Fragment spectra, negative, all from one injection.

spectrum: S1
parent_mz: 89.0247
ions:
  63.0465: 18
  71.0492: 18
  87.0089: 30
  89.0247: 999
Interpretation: Tentative composition C3H5O3-. Retention time: 14.4 min. CE 40.

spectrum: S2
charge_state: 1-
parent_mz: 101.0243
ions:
  51.8040: 115
  57.0344: 164  # C3H5O-
  59.0137: 999  # C2H3O2-
  61.7028: 112
  62.4947: 92
  73.0295: 284  # C3H5O2-
  74.2721: 98
  87.3803: 101
  96.3825: 95
Interpretation: The ion is C4H5O3-. Retention time: 14.1 min. CE 40.

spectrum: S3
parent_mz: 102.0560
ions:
  59.0135: 182  # C2H3O2-
  93.0719: 112
  102.0558: 999  # C4H8NO2- (precursor)
Interpretation: Likely formula C4H9NO2 ([M-H]-, ion C4H8NO2-). This scan alone may not settle the call. Retention time: 14.3 min. CE 40.

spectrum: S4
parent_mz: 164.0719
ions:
  54.9291: 38
  59.9488: 48
  72.0090: 99  # C2H2NO2-
  80.9654: 70
  121.0296: 999  # C7H5O2-
  147.0453: 460  # C9H7O2-
  164.0715: 262  # C9H10NO2- (precursor)
Interpretation: [M-H]- of C9H11NO2; best candidate, uncertain: Phenylalanine, NC(Cc1ccccc1)C(=O)O. Retention time: 14.1 min. CE 40.
Candidates for C9H11NO2 [M-H]-, with the chance of each: Phenylalanine, NC(Cc1ccccc1)C(=O)O (54%); not listed (46%)

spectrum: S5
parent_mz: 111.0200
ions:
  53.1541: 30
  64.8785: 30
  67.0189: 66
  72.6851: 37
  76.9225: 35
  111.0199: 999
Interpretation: The ion is C4H3N2O2-. This scan alone may not settle the call. Retention time: 14.3 min. CE 40.

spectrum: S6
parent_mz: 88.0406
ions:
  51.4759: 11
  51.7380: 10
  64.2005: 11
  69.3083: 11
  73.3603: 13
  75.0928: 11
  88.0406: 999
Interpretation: Tentative composition C3H6NO2-. Possibly formed in the source. Retention time: 14.5 min. CE 40.

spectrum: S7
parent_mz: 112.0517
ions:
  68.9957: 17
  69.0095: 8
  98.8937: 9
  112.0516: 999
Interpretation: Tentative composition C4H6N3O-. Retention time: 14.3 min. CE 40.

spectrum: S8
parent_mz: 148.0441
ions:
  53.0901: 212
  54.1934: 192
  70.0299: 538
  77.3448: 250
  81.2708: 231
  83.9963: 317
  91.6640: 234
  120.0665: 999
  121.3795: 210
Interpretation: The ion is C5H10NO2S-. This scan alone may not settle the call. Much of the strong signal is not assigned to this ion. Retention time: 14.0 min. CE 40.

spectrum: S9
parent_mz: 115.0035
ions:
  59.0137: 295  # C2H3O2-
  71.0139: 999  # C3H3O2-
  71.0502: 581
  83.0010: 120
  94.9986: 127
  97.0294: 157
Interpretation: The ion is C4H3O4-. This scan alone may not settle the call. The spectrum may be mixed. Retention time: 14.4 min. CE 40.

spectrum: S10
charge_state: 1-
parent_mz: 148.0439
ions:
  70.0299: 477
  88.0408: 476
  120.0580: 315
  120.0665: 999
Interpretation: The ion is C5H10NO2S-. Much of the strong signal is not assigned to this ion. Retention time: 14.5 min. CE 40.

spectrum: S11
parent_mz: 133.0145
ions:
  59.0137: 88  # C2H3O2-
  61.9446: 34
  63.9755: 34
  71.0140: 305  # C3H3O2-
  72.9934: 91  # C2HO3-
  78.9594: 116
  84.8731: 35
  96.9696: 999
  115.0037: 952  # C4H3O4-
  130.8325: 46
  133.0144: 438  # C4H5O5- (precursor)
Interpretation: The ion is C4H5O5-. Retention time: 14.0 min. CE 40.

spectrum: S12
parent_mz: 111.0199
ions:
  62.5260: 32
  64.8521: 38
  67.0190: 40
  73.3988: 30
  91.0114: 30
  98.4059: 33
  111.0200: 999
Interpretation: Likely formula C4H4N2O2 ([M-H]-, ion C4H3N2O2-). Retention time: 14.6 min. CE 40.

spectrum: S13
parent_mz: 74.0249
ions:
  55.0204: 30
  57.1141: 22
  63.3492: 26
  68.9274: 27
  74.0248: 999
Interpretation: Tentative composition C2H4NO2-. Possibly formed in the source. Retention time: 14.6 min. CE 40.

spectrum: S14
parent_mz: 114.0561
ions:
  66.0349: 24  # C4H4N-
  85.9582: 9
  114.0560: 999  # C5H8NO2- (precursor)
Interpretation: Likely formula C5H9NO2 ([M-H]-, ion C5H8NO2-). This scan alone may not settle the call. Retention time: 14.1 min. CE 40.
Candidates for C5H9NO2 [M-H]-, with the chance of each: N-Methyldiacetamide, CC(=O)N(C)C(C)=O (12%); 2-(prop-1-en-2-ylamino)acetic acid, C=C(C)NCC(=O)O (8%); N-hydroxy-N-prop-1-en-2-ylacetamide, C=C(C)N(O)C(C)=O (3%); N-(2-oxopropyl)acetamide, CC(=O)CNC(C)=O (3%); not listed (74%)

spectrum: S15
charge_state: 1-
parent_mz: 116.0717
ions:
  59.0137: 999  # C2H3O2-
  72.0091: 26
  74.0248: 30
Interpretation: The ion is C5H10NO2-. Retention time: 14.3 min. CE 40.

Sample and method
Organism: Homo sapiens
Acquired on: Thermo Q Exactive Plus Orbitrap
Material: peripheral blood myeloid cells
Clinical group: glioblastoma
This injection: chromatography: HILIC; Water''s Xbridge amide (100 x 3mm, 3.5 um); treatment: PBMC
Project: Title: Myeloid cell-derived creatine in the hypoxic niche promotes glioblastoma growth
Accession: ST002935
